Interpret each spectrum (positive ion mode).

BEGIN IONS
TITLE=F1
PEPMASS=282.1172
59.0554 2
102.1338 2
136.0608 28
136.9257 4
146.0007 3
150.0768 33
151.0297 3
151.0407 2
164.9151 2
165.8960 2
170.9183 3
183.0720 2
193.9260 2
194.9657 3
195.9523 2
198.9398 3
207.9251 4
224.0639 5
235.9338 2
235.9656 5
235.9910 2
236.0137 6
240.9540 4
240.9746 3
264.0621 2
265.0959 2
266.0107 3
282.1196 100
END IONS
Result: Ion formula probably C11H16N5O4+. Observed at 72 s.

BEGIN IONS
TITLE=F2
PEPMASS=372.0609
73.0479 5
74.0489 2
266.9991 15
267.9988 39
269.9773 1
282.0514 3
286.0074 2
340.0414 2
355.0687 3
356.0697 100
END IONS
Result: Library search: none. Candidate ion formulas, none certain: C17H14N3O5S+ (score 0.10, explains 75%). Observed at 118 s.

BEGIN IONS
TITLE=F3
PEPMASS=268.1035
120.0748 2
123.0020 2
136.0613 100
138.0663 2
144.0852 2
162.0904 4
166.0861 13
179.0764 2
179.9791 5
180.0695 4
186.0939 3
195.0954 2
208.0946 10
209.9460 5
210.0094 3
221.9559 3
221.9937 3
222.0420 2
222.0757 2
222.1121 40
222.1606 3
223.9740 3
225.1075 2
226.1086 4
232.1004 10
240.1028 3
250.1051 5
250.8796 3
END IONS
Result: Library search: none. No confident formula. Observed at 245 s.

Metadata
Source: Aspergillus sydowii
Acquired on: TripleTOF 5600
Preparation in this study: Cell-free supernatant lyophilized, extracted with cold acetone, resuspended in water:acetonitrile 95:5. Phenyl-Hexyl nanoLC, TripleTOF 5600+ ESI positive, data-dependent acquisition.
Study design: Aspergillus sydowii was grown at optimal (1 M) and saturated (5.13 M) NaCl to study the metabolome under hypersaline stress. Culture supernatants were compared with their matching salt media controls without the fungus.
Run details: time: 4 days; method: TripleTOF 5600+ positive, Phenyl-Hexyl nanoLC; strain: EXF-12860; material: culture supernatant; treatment: 5.13 M NaCl
Project: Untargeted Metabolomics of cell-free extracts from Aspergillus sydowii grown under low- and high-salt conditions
